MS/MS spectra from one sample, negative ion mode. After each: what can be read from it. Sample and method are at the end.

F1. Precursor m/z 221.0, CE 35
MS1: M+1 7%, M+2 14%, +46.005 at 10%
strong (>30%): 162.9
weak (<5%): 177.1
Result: Tentative composition C8H5Cl2O3-. The selected precursor is its M+2 isotope peak. Retention time: 24.5 min.

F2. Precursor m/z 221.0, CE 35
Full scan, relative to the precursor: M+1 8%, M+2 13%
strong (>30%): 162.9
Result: Composition C8H5Cl2O3-; not identified further. The selected precursor is its M+2 isotope peak. Retention time: 24.5 min.

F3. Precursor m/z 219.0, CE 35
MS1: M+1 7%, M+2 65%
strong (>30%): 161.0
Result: Composition C8H5Cl2O3-; not identified further. This scan alone may not settle the call. Retention time: 24.5 min.

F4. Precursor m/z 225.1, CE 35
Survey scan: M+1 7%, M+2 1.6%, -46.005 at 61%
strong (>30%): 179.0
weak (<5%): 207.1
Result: Tentative composition C7H13O8-. This scan alone may not settle the call. Retention time: 24.5 min.

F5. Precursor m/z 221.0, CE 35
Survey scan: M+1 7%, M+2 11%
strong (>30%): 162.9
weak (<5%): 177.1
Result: Composition C8H5Cl2O3-; not identified further. The selected precursor is its M+2 isotope peak. Retention time: 24.5 min.

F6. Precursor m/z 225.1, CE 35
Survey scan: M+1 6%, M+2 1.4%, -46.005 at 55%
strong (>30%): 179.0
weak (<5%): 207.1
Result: Tentative composition C7H13O8-. Retention time: 24.5 min.

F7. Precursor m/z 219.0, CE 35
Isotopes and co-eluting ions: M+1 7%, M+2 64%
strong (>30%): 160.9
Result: Composition C8H5Cl2O3-; not identified further. This scan alone may not settle the call. Retention time: 24.5 min.

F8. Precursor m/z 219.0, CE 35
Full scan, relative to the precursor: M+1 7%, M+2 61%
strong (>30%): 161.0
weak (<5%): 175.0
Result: Composition C8H5Cl2O3-; not identified further. This scan alone may not settle the call. Retention time: 24.4 min.

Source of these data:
Listed for the study as a whole: Jatropha curcas, blank sample
Instrument: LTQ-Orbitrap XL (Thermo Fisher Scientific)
Sample: dev stage: stage 4; isolate: KDRI2022_SE15_JC0004; tissue: fruit; organism: Jatropha curcas
Study: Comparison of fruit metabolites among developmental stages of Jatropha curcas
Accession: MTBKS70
